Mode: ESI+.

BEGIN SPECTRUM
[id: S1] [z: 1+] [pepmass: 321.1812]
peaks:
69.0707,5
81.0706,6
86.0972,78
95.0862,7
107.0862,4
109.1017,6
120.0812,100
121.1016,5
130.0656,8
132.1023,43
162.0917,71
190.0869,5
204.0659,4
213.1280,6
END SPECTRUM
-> Tentatively CC(=O)NC(Cc1ccccc1)C(=O)NC(CC(C)C)C(=O)O or a related isomer (C17H24N2O4, [M+H]+). (p = 0.52). tR 755 s.
Structure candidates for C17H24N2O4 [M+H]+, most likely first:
  CC(=O)NC(Cc1ccccc1)C(=O)NC(CC(C)C)C(=O)O (0.34)
  CCC(C)C(NC(=O)C(Cc1ccccc1)NC(C)=O)C(=O)O (in silico) (0.03)
  2-[[(2S)-2-acetamido-3-phenylpropanoyl]amino]hexanoic acid, CCCCC(NC(=O)C(Cc1ccccc1)NC(C)=O)C(=O)O (0.03)
  none of these (0.60)

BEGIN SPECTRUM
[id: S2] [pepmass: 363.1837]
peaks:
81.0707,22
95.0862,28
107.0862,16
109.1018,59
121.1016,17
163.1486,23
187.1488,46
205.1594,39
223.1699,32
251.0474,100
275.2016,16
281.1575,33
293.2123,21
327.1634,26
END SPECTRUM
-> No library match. No formula scored well. Neutral losses: 2 H2O to 327.1634. Low-mass fragments fit 163.1486 C12H19+, 121.1016 C9H13+, 109.1018 C8H13+, 107.0862 C8H11+, 95.0862 C7H11+, 81.0707 C6H9+. tR 757 s.

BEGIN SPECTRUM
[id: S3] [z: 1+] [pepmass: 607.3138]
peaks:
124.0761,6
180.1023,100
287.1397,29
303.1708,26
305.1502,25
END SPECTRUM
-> Fragments: 305.1502 C16H21N2O4+, 303.1708 C17H23N2O3+, 287.1397 C16H19N2O3+, 180.1023 C10H14NO2+. Best ion formula, uncertain: C33H43N4O7+. (p = 0.82). tR 758 s.

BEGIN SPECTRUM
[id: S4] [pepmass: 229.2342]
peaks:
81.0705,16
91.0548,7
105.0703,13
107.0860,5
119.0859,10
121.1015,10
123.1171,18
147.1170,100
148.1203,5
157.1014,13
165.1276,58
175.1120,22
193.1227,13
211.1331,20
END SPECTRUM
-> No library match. No formula scored well. tR 762 s.

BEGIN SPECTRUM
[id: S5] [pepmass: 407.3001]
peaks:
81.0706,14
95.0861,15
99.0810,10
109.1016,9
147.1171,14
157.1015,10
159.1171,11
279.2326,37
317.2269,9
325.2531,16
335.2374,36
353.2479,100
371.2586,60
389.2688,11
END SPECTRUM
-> Best ion formula, uncertain: C21H43O7+. This scan alone may not settle the call. Much of the strong signal is not assigned to this ion. tR 767 s.

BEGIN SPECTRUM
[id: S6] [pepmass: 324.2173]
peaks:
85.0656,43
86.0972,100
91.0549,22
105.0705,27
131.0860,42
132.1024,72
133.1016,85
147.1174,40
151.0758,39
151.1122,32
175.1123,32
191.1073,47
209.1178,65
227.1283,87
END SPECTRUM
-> [M+H]+ of C18H29NO4; probably JA-L-Ile, CCC=CCC1C(=O)CCC1CC(=O)NC(C(=O)O)C(C)CC or a near isomer. (p = 0.87). tR 778 s.
Structure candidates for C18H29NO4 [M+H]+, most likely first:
  JA-L-Ile, CCC=CCC1C(=O)CCC1CC(=O)NC(C(=O)O)C(C)CC (0.87)
  CCC=CCC1C(=O)CCC1CC(=O)NC(CC(C)C)C(=O)O (0.03)
  none of these (0.10)

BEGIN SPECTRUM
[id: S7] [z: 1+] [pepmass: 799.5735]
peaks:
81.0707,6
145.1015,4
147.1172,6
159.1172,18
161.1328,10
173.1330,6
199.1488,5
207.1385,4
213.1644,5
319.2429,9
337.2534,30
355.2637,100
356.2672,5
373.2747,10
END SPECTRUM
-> Best ion formula, uncertain: C48H79O9+. This ion alone may not settle the call. (p = 0.78). tR 789 s.

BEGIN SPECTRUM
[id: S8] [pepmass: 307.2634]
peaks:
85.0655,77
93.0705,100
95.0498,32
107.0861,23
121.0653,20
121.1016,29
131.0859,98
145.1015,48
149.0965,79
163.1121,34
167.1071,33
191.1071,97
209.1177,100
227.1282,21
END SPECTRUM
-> The ion is C20H35O2+. (p = 0.98). tR 793 s.

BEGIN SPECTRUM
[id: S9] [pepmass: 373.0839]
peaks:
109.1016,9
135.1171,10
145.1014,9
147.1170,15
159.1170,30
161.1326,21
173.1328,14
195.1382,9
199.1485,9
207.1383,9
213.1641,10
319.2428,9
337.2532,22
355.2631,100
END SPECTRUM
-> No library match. No formula scored well. Low-mass fragments fit 161.1326 C12H17+, 159.1170 C12H15+, 147.1170 C11H15+, 145.1014 C11H13+, 135.1171 C10H15+, 109.1016 C8H13+. tR 798 s.

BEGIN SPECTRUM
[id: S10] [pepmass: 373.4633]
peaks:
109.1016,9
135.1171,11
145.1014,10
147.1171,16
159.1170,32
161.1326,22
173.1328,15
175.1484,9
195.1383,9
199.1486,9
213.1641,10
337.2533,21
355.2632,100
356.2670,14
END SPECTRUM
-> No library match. No formula scored well. Low-mass fragments fit 173.1328 C13H17+, 161.1326 C12H17+, 159.1170 C12H15+, 147.1171 C11H15+, 145.1014 C11H13+, 135.1171 C10H15+, 109.1016 C8H13+. tR 799 s.

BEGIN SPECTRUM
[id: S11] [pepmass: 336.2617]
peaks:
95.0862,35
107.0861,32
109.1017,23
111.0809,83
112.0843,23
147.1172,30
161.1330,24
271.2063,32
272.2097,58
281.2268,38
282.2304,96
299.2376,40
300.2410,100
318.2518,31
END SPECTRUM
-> Best ion formula, uncertain: C21H35O3+. What was isolated is the M+1 isotope of that ion. (p = 0.66). tR 803 s.

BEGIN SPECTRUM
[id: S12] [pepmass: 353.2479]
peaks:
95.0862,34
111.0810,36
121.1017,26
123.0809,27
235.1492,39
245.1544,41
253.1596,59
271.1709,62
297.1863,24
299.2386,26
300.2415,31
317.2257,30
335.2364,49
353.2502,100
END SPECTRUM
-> The ion is C24H33O2+. This scan alone may not settle the call. (p = 0.98). tR 804 s.
Structure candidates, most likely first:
  CC(CCC(=O)O)C1CCC2C3C(O)C=C4CC(O)C=CC4(C)C3CCC12C as [M+H-2H2O]+ (in silico) (0.07)
  CC(C=CC(=O)O)C1CCC2C3C=CC4=CC=CCC4(C)C3CCC12C as [M+H]+ (0.04)
  none of these (0.89)

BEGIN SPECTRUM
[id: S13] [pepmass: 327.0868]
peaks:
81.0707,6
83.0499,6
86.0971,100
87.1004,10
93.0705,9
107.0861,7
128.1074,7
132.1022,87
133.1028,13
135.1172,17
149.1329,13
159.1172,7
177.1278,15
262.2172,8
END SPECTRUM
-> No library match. No formula scored well. Low-mass fragments fit 107.0861 C8H11+, 93.0705 C7H9+, 86.0971 C5H12N+, 83.0499 C5H7O+, 81.0707 C6H9+. Commonly read as 86.0971 (leucine or isoleucine immonium), though other structures fit. tR 805 s.

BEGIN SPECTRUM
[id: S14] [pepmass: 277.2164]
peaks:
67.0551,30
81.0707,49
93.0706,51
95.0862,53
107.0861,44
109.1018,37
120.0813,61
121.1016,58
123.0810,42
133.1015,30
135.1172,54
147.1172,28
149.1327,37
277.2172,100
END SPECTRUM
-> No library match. No formula scored well. Low-mass fragments fit 135.1172 C10H15+, 123.0810 C8H11O+, 121.1016 C9H13+, 109.1018 C8H13+, 107.0861 C8H11+, 95.0862 C7H11+, 93.0706 C7H9+, 81.0707 C6H9+. tR 811 s.

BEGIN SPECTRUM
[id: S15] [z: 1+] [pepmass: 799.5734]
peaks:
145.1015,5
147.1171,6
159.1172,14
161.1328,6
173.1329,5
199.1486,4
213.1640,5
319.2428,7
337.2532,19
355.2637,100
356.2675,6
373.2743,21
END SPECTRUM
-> Best ion formula, uncertain: C48H79O9+. This ion alone may not settle the call. (p = 0.75). tR 819 s.

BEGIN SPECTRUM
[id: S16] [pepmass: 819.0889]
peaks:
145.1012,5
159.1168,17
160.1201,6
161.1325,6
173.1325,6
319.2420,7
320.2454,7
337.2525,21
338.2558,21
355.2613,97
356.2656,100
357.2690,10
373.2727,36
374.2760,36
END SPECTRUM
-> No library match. No formula scored well. Low-mass fragments fit 173.1325 C13H17+, 161.1325 C12H17+, 159.1168 C12H15+. tR 819 s.

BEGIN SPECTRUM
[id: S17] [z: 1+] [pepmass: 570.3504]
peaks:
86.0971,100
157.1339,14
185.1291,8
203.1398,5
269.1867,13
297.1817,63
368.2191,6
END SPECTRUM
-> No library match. No formula scored well. Low-mass fragments fit 86.0971 C5H12N+. Commonly read as 86.0971 (leucine or isoleucine immonium), though other structures fit. tR 821 s.

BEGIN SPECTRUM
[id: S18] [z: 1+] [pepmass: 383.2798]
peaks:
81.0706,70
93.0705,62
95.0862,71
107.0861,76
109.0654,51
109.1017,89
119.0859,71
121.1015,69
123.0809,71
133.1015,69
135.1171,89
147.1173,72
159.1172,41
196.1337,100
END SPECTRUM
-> Ion C22H39O5+, likely [M+H]+ of C22H38O5; structure open. (p = 0.91). tR 821 s.

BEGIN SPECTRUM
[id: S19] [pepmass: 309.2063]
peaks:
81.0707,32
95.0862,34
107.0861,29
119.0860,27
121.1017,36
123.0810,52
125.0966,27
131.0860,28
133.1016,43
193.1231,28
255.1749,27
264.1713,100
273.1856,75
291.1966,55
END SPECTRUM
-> The ion is C18H29O4+. (p = 0.99). tR 824 s.

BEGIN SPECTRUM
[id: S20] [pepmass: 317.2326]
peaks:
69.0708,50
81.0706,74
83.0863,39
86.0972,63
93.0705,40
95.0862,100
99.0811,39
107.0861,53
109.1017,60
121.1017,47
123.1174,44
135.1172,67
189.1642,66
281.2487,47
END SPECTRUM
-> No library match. No formula scored well. Low-mass fragments fit 123.1174 C9H15+, 109.1017 C8H13+, 107.0861 C8H11+, 95.0862 C7H11+, 93.0705 C7H9+, 86.0972 C5H12N+, 81.0706 C6H9+, 69.0708 C5H9+. Commonly read as 86.0972 (leucine or isoleucine immonium), though other structures fit. tR 836 s.

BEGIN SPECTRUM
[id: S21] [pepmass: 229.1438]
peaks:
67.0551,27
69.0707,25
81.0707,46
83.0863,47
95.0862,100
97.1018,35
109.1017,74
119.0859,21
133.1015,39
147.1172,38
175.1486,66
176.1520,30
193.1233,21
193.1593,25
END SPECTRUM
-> Probably FA 12:2;O2, C12H20O4, as [M+H]+. (p = 0.75). tR 836 s.

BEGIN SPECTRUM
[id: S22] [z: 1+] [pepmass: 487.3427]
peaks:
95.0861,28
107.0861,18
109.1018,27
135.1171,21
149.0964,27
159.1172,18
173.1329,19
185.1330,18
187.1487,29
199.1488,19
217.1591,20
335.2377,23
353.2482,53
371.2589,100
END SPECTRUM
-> Fragments: 371.2589 C24H35O3+, 353.2482 C24H33O2+, 187.1487 C14H19+. Ion C30H47O5+, likely [M+H]+ of C30H46O5; structure open. (p = 0.70). tR 837 s.

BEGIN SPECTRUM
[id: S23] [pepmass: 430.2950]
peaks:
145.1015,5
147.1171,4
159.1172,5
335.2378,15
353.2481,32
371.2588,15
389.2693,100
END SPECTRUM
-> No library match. Tentative formulas, best first: C26H40NO4+ (score 0.84, explains 97%). Under C26H40NO4+: fragments: 389.2693 C24H37O4+, 353.2481 C24H33O2+. tR 846 s.

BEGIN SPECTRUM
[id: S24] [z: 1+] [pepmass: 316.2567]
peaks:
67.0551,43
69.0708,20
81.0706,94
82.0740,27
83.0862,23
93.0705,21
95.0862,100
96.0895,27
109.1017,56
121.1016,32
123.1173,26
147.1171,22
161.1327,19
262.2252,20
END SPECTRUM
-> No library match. No formula scored well. Neutral losses: 3 H2O to 262.2252. Low-mass fragments fit 109.1017 C8H13+, 95.0862 C7H11+, 93.0705 C7H9+, 83.0862 C6H11+, 81.0706 C6H9+, 69.0708 C5H9+, 67.0551 C5H7+. tR 846 s.

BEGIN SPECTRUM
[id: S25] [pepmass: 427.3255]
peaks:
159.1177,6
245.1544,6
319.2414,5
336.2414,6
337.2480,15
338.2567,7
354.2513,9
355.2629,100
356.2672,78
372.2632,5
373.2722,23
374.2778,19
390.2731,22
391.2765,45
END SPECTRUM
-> The ion is C24H44NO5+. What was isolated is the M+1 isotope of that ion. tR 847 s.

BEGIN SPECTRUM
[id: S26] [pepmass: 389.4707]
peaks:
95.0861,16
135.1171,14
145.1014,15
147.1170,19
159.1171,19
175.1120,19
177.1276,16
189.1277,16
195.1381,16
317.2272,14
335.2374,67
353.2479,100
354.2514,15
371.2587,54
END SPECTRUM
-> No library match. No formula scored well. Low-mass fragments fit 159.1171 C12H15+, 147.1170 C11H15+, 145.1014 C11H13+, 135.1171 C10H15+, 95.0861 C7H11+. tR 848 s.

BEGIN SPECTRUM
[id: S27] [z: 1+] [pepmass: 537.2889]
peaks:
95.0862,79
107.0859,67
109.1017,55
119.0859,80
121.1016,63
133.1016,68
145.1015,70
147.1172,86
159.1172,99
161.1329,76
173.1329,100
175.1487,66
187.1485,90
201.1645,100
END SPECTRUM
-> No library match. Tentative formulas, best first: C25H45O12+ (score 0.34, explains 96%). Low-mass fragments fit 173.1329 C13H17+, 161.1329 C12H17+, 159.1172 C12H15+, 147.1172 C11H15+, 145.1015 C11H13+, 133.1016 C10H13+, 119.0859 C9H11+, 95.0862 C7H11+. tR 854 s.

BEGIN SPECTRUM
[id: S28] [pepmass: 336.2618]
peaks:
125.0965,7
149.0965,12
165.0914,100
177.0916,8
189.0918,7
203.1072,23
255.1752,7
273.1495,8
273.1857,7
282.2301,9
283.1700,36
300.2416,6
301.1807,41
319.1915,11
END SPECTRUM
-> Ion C21H35O3+, likely [M+H]+ of C21H34O3; structure open. Likely class: Steroids and steroid derivatives. What was isolated is the M+1 isotope of that ion. (p = 0.77). tR 865 s.

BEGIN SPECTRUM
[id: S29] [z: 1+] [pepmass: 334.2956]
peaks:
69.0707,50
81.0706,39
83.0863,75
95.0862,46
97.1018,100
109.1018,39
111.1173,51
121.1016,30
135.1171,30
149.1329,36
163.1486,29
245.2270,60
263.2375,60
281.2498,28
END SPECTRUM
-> [M+NH4]+ of C18H36O4; probably 9,10-Dihydroxystearic acid, CCCCCCCCC(O)C(O)CCCCCCCC(=O)O or a near isomer. (p = 0.89). tR 870 s.
Structure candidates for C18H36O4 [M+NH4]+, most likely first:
  9,10-Dihydroxystearic acid, CCCCCCCCC(O)C(O)CCCCCCCC(=O)O (0.48)
  9,18-dihydroxyoctadecanoic acid, O=C(O)CCCCCCCC(O)CCCCCCCCCO (0.05)
  10,11-dihydroxy stearic acid, CCCCCCCC(O)C(O)CCCCCCCCC(=O)O (0.04)
  10,18-dihydroxyoctadecanoic acid, O=C(O)CCCCCCCCC(O)CCCCCCCCO (0.04)
  8,10-dihydroxyoctadecanoic acid, CCCCCCCCC(O)CC(O)CCCCCCC(=O)O (0.03)
  none of these (0.36)

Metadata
Source: Mus musculus
MS platform: Q-Exactive
Study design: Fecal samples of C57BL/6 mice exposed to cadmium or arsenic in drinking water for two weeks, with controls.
Medium: drinking water
Time: 2 weeks exposure
Material: feces
Method: nanoLC Q-Exactive positive DDA
Strain: C57BL/6
Data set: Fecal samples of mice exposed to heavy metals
